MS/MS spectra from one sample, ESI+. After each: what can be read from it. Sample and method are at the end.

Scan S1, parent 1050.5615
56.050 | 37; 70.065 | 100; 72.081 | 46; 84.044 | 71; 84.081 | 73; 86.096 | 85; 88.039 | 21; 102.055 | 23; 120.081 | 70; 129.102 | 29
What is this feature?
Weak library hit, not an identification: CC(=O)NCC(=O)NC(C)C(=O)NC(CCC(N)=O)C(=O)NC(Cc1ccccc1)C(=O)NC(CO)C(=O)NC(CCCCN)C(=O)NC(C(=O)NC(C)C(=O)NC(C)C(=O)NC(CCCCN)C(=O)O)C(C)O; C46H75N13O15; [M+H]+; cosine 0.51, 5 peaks. Low-mass fragments fit 129.102 C6H13N2O+, 120.081 C8H10N+, 102.055 C4H8NO2+, 88.039 C3H6NO2+, 86.096 C5H12N+, 84.081 C5H10N+, 84.044 C4H6NO+, 72.081 C4H10N+, 70.065 C4H8N+, 56.050 C3H6N+. Often a marker: 120.081 (phenylalanine immonium), 86.096 (leucine or isoleucine immonium), 84.081 (lysine or pipecolate immonium); isomers are possible. Observed at 308 s.

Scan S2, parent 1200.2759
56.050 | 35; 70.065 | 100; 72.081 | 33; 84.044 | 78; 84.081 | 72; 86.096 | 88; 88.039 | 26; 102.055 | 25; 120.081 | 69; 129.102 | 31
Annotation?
Low-mass fragments fit 129.102 C6H13N2O+, 120.081 C8H10N+, 102.055 C4H8NO2+, 88.039 C3H6NO2+, 86.096 C5H12N+, 84.081 C5H10N+, 84.044 C4H6NO+, 72.081 C4H10N+, 70.065 C4H8N+, 56.050 C3H6N+. Often a marker: 120.081 (phenylalanine immonium), 86.096 (leucine or isoleucine immonium), 84.081 (lysine or pipecolate immonium); isomers are possible. Observed at 308 s.

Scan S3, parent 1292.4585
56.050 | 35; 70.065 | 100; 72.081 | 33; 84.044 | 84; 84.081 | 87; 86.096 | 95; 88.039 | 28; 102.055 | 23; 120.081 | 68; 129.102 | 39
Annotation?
Low-mass fragments fit 129.102 C6H13N2O+, 120.081 C8H10N+, 102.055 C4H8NO2+, 88.039 C3H6NO2+, 86.096 C5H12N+, 84.081 C5H10N+, 84.044 C4H6NO+, 72.081 C4H10N+, 70.065 C4H8N+, 56.050 C3H6N+. Often a marker: 120.081 (phenylalanine immonium), 86.096 (leucine or isoleucine immonium), 84.081 (lysine or pipecolate immonium); isomers are possible. Observed at 308 s.

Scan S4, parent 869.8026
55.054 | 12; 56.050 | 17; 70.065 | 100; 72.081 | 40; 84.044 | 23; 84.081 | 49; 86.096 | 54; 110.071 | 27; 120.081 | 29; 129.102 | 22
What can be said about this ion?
Low-mass fragments fit 129.102 C6H13N2O+, 120.081 C8H10N+, 110.071 C5H8N3+, 86.096 C5H12N+, 84.081 C5H10N+, 84.044 C4H6NO+, 72.081 C4H10N+, 70.065 C4H8N+, 56.050 C3H6N+, 55.054 C4H7+. Often a marker: 120.081 (phenylalanine immonium), 110.071 (histidine immonium), 86.096 (leucine or isoleucine immonium); isomers are possible. Observed at 309 s.

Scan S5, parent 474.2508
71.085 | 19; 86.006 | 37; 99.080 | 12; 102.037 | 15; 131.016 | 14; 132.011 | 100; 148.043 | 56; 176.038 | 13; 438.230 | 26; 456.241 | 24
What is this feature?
C23H40NO7S+; most likely C23H39NO7S as [M+H]+. No structure assigned. Likely class: Carboxylic acids and derivatives. Observed at 309 s.
Annotated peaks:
- 71.085 C5H11+
- 86.006 C3H4NS+
- 99.080 C6H11O+
- 102.037 C4H8NS+
- 131.016 C5H7O2S+
- 132.011 C4H6NO2S+
- 148.043 C5H10NO2S+
- 176.038 C6H10NO3S+
- 438.230 C23H36NO5S+ loss of 2 H2O
- 456.241 C23H38NO6S+ loss of H2O

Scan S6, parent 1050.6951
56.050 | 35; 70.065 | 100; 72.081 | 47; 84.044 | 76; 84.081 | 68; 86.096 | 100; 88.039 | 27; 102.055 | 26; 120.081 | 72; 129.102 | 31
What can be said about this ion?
Low-mass fragments fit 129.102 C6H13N2O+, 120.081 C8H10N+, 102.055 C4H8NO2+, 88.039 C3H6NO2+, 86.096 C5H12N+, 84.081 C5H10N+, 84.044 C4H6NO+, 72.081 C4H10N+, 70.065 C4H8N+, 56.050 C3H6N+. Often a marker: 120.081 (phenylalanine immonium), 86.096 (leucine or isoleucine immonium), 84.081 (lysine or pipecolate immonium); isomers are possible. Observed at 309 s.

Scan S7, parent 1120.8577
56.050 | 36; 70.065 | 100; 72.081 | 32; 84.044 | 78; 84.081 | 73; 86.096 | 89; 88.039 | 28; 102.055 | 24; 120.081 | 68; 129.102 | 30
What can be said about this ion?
Low-mass fragments fit 129.102 C6H13N2O+, 120.081 C8H10N+, 102.055 C4H8NO2+, 88.039 C3H6NO2+, 86.096 C5H12N+, 84.081 C5H10N+, 84.044 C4H6NO+, 72.081 C4H10N+, 70.065 C4H8N+, 56.050 C3H6N+. Often a marker: 120.081 (phenylalanine immonium), 86.096 (leucine or isoleucine immonium), 84.081 (lysine or pipecolate immonium); isomers are possible. Observed at 309 s.

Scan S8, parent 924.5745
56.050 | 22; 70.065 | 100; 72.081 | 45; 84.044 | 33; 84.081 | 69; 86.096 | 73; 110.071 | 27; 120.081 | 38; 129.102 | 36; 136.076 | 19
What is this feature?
Low-mass fragments fit 136.076 C8H10NO+, 129.102 C6H13N2O+, 120.081 C8H10N+, 110.071 C5H8N3+, 86.096 C5H12N+, 84.081 C5H10N+, 84.044 C4H6NO+, 72.081 C4H10N+, 70.065 C4H8N+, 56.050 C3H6N+. Often a marker: 136.076 (tyrosine immonium), 120.081 (phenylalanine immonium), 110.071 (histidine immonium); isomers are possible. Observed at 310 s.

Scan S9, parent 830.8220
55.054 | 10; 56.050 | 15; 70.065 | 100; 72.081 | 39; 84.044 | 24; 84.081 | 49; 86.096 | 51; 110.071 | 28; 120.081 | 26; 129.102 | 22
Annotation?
Low-mass fragments fit 129.102 C6H13N2O+, 120.081 C8H10N+, 110.071 C5H8N3+, 86.096 C5H12N+, 84.081 C5H10N+, 84.044 C4H6NO+, 72.081 C4H10N+, 70.065 C4H8N+, 56.050 C3H6N+, 55.054 C4H7+. Often a marker: 120.081 (phenylalanine immonium), 110.071 (histidine immonium), 86.096 (leucine or isoleucine immonium); isomers are possible. Observed at 310 s.

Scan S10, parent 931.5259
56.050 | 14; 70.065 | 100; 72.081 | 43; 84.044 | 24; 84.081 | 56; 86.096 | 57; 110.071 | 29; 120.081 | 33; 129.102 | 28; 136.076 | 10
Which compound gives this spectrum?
Low-mass fragments fit 136.076 C8H10NO+, 129.102 C6H13N2O+, 120.081 C8H10N+, 110.071 C5H8N3+, 86.096 C5H12N+, 84.081 C5H10N+, 84.044 C4H6NO+, 72.081 C4H10N+, 70.065 C4H8N+, 56.050 C3H6N+. Often a marker: 120.081 (phenylalanine immonium), 110.071 (histidine immonium), 86.096 (leucine or isoleucine immonium); isomers are possible. Observed at 311 s.

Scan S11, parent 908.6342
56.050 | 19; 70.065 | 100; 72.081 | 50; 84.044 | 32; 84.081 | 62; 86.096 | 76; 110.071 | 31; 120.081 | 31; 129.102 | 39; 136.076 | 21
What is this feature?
Low-mass fragments fit 136.076 C8H10NO+, 129.102 C6H13N2O+, 120.081 C8H10N+, 110.071 C5H8N3+, 86.096 C5H12N+, 84.081 C5H10N+, 84.044 C4H6NO+, 72.081 C4H10N+, 70.065 C4H8N+, 56.050 C3H6N+. Often a marker: 136.076 (tyrosine immonium), 120.081 (phenylalanine immonium), 110.071 (histidine immonium); isomers are possible. Observed at 311 s.

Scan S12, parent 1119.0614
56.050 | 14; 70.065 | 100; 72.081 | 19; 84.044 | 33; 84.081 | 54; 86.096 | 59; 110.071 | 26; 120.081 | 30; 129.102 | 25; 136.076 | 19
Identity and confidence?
Low-mass fragments fit 136.076 C8H10NO+, 129.102 C6H13N2O+, 120.081 C8H10N+, 110.071 C5H8N3+, 86.096 C5H12N+, 84.081 C5H10N+, 84.044 C4H6NO+, 72.081 C4H10N+, 70.065 C4H8N+, 56.050 C3H6N+. Often a marker: 136.076 (tyrosine immonium), 120.081 (phenylalanine immonium), 110.071 (histidine immonium); isomers are possible. Observed at 312 s.

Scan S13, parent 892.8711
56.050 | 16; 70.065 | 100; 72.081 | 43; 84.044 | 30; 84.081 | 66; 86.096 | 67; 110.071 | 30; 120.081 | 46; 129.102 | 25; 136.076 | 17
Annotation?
Low-mass fragments fit 136.076 C8H10NO+, 129.102 C6H13N2O+, 120.081 C8H10N+, 110.071 C5H8N3+, 86.096 C5H12N+, 84.081 C5H10N+, 84.044 C4H6NO+, 72.081 C4H10N+, 70.065 C4H8N+, 56.050 C3H6N+. Often a marker: 136.076 (tyrosine immonium), 120.081 (phenylalanine immonium), 110.071 (histidine immonium); isomers are possible. Observed at 312 s.

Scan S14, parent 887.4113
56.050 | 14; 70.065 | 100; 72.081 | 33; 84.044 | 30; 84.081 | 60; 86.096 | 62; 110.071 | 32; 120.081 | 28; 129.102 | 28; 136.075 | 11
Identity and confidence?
Low-mass fragments fit 129.102 C6H13N2O+, 120.081 C8H10N+, 110.071 C5H8N3+, 86.096 C5H12N+, 84.081 C5H10N+, 84.044 C4H6NO+, 72.081 C4H10N+, 70.065 C4H8N+, 56.050 C3H6N+. Often a marker: 120.081 (phenylalanine immonium), 110.071 (histidine immonium), 86.096 (leucine or isoleucine immonium); isomers are possible. Observed at 312 s.

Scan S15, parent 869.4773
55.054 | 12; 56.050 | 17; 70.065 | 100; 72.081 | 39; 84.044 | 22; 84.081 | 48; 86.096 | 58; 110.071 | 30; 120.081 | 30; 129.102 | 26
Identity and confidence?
Low-mass fragments fit 129.102 C6H13N2O+, 120.081 C8H10N+, 110.071 C5H8N3+, 86.096 C5H12N+, 84.081 C5H10N+, 84.044 C4H6NO+, 72.081 C4H10N+, 70.065 C4H8N+, 56.050 C3H6N+, 55.054 C4H7+. Often a marker: 120.081 (phenylalanine immonium), 110.071 (histidine immonium), 86.096 (leucine or isoleucine immonium); isomers are possible. Observed at 312 s.

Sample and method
Organism or sample type: Mus musculus
Acquired on: Q Exactive
Material: feces
Extract: 70% methanol
Genotype: Baat knockout
Dataset: BAAT knockout mouse metabolome
Repository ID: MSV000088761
